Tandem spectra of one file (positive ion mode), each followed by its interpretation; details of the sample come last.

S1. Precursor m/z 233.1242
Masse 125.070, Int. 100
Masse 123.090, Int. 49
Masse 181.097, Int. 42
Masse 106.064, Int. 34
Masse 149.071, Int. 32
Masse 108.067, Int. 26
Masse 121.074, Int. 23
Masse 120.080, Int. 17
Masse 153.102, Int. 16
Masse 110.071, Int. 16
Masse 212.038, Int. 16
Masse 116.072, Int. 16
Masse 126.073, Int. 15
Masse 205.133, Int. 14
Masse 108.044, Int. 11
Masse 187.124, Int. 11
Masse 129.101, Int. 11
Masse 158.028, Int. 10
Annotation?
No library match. Formula candidates: C13H17N2O2+, score 0.17. Eluted at 2.6 min.

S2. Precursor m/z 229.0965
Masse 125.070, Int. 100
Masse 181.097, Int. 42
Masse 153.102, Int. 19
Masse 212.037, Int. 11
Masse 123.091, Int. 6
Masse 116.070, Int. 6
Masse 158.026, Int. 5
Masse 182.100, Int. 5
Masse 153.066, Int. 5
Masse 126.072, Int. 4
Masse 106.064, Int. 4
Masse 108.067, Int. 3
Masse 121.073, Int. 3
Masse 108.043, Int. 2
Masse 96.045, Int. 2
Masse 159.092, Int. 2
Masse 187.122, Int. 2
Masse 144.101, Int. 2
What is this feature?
Likely formula C10H16N2O2S ([M+H]+, ion C10H17N2O2S+). A better scan would help confirm this. Eluted at 2.7 min.
Candidates for C10H16N2O2S [M+H]+, with the chance of each: 33% cyclo(methionylpropyl), CSCCC1NC(=O)C2CCCN2C1=O; 67% not listed
Annotated peaks: 181.097: C9H13N2O2+ (CH4S lost); 158.026: C6H8NO2S+ (C4H9N lost); 153.102: C8H13N2O+ (C2H4OS lost); 153.066: C7H9N2O2+ (C3H8S lost); 125.070: C6H9N2O+ (C4H8OS lost); 123.091: C7H11N2+ (C3H6O2S lost); 116.070: C5H10NO2+ (C5H7NS lost)

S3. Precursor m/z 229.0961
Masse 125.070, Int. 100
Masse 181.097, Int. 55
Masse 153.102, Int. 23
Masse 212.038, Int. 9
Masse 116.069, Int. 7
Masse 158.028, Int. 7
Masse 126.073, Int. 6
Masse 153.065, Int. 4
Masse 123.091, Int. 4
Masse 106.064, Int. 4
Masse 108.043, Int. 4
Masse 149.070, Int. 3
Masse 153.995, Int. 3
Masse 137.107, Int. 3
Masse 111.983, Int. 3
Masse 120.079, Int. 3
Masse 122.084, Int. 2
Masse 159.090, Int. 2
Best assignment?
Likely formula C10H16N2O2S ([M+H]+, ion C10H17N2O2S+). A better scan would help confirm this. Eluted at 2.7 min.
Candidates for C10H16N2O2S [M+H]+, with the chance of each: 38% cyclo(methionylpropyl), CSCCC1NC(=O)C2CCCN2C1=O; 62% not listed
Annotated peaks: 181.097: C9H13N2O2+ (CH4S lost); 158.028: C6H8NO2S+ (C4H9N lost); 153.102: C8H13N2O+ (C2H4OS lost); 153.065: C7H9N2O2+ (C3H8S lost); 125.070: C6H9N2O+ (C4H8OS lost); 116.069: C5H10NO2+ (C5H7NS lost)

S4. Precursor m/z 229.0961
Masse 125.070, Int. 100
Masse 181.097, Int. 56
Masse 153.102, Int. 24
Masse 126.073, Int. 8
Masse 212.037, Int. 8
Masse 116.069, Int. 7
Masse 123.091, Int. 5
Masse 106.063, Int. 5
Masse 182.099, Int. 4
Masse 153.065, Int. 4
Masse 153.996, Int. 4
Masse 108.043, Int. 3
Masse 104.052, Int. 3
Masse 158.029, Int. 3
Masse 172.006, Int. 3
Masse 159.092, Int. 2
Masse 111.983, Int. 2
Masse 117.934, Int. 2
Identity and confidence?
Tentatively cyclo(methionylpropyl), CSCCC1NC(=O)C2CCCN2C1=O or a related isomer (C10H16N2O2S, [M+H]+). Eluted at 2.8 min.
Candidates for C10H16N2O2S [M+H]+, with the chance of each: 54% cyclo(methionylpropyl), CSCCC1NC(=O)C2CCCN2C1=O; 46% not listed
Annotated peaks: 181.097: C9H13N2O2+ (CH4S lost); 153.102: C8H13N2O+ (C2H4OS lost); 153.065: C7H9N2O2+ (C3H8S lost); 125.070: C6H9N2O+ (C4H8OS lost); 123.091: C7H11N2+ (C3H6O2S lost); 116.069: C5H10NO2+ (C5H7NS lost); 106.063: C7H8N+ (C3H9NO2S lost)

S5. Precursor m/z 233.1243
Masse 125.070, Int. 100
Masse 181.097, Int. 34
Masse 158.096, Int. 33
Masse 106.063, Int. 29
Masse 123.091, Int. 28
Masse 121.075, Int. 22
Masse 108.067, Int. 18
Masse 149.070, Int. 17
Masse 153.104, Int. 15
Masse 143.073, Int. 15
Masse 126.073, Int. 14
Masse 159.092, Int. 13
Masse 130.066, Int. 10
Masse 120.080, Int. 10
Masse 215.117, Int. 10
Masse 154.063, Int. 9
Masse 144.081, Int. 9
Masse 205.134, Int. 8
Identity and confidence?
Tentative composition C13H17N2O2+. A better scan would help confirm this. Eluted at 2.9 min.
Annotated peaks: 215.117: C13H15N2O+ (H2O lost); 205.134: C12H17N2O+ (CO lost); 181.097: C9H13N2O2+ (C4H4 lost); 159.092: C10H11N2+ (C3H6O2 lost); 158.096: C11H12N+ (C2H5NO2 lost); 154.063: C11H8N+ (C2H9NO2 lost); 149.070: C8H9N2O+ (C5H8O lost); 144.081: C10H10N+ (C3H7NO2 lost); 130.066: C9H8N+ (C4H9NO2 lost); 125.070: C6H9N2O+ (C7H8O lost); 123.091: C7H11N2+ (C6H6O2 lost); 121.075: C7H9N2+ (C6H8O2 lost); 120.080: C8H10N+ (C5H7NO2 lost); 106.063: C7H8N+ (C6H9NO2 lost)

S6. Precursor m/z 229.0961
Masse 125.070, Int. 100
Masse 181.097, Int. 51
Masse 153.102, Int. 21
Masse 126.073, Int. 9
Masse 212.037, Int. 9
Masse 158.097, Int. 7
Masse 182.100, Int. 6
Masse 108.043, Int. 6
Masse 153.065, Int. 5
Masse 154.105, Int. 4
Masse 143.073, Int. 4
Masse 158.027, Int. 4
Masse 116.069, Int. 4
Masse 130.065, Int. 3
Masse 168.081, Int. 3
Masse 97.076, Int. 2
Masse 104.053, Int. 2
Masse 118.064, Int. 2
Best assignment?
Tentatively cyclo(methionylpropyl), CSCCC1NC(=O)C2CCCN2C1=O or a related isomer (C10H16N2O2S, [M+H]+). Eluted at 3.2 min.
Candidates for C10H16N2O2S [M+H]+, with the chance of each: 55% cyclo(methionylpropyl), CSCCC1NC(=O)C2CCCN2C1=O; 45% not listed
Annotated peaks: 181.097: C9H13N2O2+ (CH4S lost); 153.102: C8H13N2O+ (C2H4OS lost); 153.065: C7H9N2O2+ (C3H8S lost); 125.070: C6H9N2O+ (C4H8OS lost); 108.043: C6H6NO+ (C4H11NOS lost)

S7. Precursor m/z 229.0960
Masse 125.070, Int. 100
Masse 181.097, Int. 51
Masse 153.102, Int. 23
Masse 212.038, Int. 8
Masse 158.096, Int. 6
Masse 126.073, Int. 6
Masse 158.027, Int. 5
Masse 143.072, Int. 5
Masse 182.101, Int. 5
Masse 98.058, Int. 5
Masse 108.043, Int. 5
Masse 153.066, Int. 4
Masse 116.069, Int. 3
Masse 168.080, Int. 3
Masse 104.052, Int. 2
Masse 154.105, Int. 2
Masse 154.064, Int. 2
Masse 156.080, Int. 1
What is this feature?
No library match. Formula candidates: C13H13N2O2+, score 0.59. Assuming C13H13N2O2+: fragment formulas: 158.096 C11H12N+, 125.070 C6H9N2O+, 108.043 C6H6NO+, 98.058 C5H8NO+. Eluted at 3.3 min.

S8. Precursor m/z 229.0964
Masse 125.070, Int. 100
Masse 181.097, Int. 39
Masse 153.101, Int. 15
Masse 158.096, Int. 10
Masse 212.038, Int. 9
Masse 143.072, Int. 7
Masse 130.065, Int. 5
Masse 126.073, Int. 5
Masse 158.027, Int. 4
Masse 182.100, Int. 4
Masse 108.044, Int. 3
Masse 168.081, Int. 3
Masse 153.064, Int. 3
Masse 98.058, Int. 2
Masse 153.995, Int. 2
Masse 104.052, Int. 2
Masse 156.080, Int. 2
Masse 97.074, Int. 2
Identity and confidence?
Likely formula C10H16N2O2S ([M+H]+, ion C10H17N2O2S+). A better scan would help confirm this. Eluted at 3.3 min.
Candidates for C10H16N2O2S [M+H]+, with the chance of each: 38% cyclo(methionylpropyl), CSCCC1NC(=O)C2CCCN2C1=O; 62% not listed
Annotated peaks: 181.097: C9H13N2O2+ (CH4S lost); 158.027: C6H8NO2S+ (C4H9N lost); 153.101: C8H13N2O+ (C2H4OS lost); 130.065: C9H8N+ (CH9NO2S lost); 125.070: C6H9N2O+ (C4H8OS lost)

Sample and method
Organism: Photorhabdus or Xenorhabdus
Mass spectrometer: impact
Preparation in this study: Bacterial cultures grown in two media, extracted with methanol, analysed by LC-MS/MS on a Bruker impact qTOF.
Extract: methanol
Material: bacterial culture extract
Method: Bruker impact qTOF LC-MS/MS
Data set: PhotoXeno Thai screen
